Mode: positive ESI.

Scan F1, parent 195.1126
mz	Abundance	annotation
69.045	4
70.065	36	C4H8N+
83.060	2
89.060	39
98.060	16	C5H8NO+
107.070	3
110.071	14
112.112	2
133.086	9
138.066	100
139.123	16	C8H15N2+
149.107	3
160.063	3
167.118	15	C9H15N2O+
195.113	77	C10H15N2O2+ precursor
Annotation: Ion formula probably C10H15N2O2+. Eluted at 0.6 min.

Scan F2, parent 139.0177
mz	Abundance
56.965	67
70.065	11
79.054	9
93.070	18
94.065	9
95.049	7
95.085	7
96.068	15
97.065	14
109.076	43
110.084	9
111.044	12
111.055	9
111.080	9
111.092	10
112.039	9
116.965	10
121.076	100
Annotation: Reads as calcium adduct ion (CaC4H7N2O+). This scan alone may not settle the call. Eluted at 0.7 min.

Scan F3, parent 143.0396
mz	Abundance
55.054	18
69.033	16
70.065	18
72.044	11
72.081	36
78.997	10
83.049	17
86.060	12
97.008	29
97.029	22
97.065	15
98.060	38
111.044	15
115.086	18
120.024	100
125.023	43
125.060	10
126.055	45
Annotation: By mass alone: 98.060 C5H8NO+, 97.065 C6H9O+, 72.044 C3H6NO+, 70.065 C4H8N+, 69.033 C4H5O+. Eluted at 0.7 min.

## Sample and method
Source given for the study: community of bacterial strains
Acquired on: Q Exactive Plus
Study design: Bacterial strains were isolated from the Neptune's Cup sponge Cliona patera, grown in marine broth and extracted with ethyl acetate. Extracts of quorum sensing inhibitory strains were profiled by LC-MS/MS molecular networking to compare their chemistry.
Material: bacterial culture ethyl acetate extract
Setting: sponge inner cup
Extract: ethyl acetate
Medium: marine broth
Method: Q Exactive Plus, C18, positive mode
Project: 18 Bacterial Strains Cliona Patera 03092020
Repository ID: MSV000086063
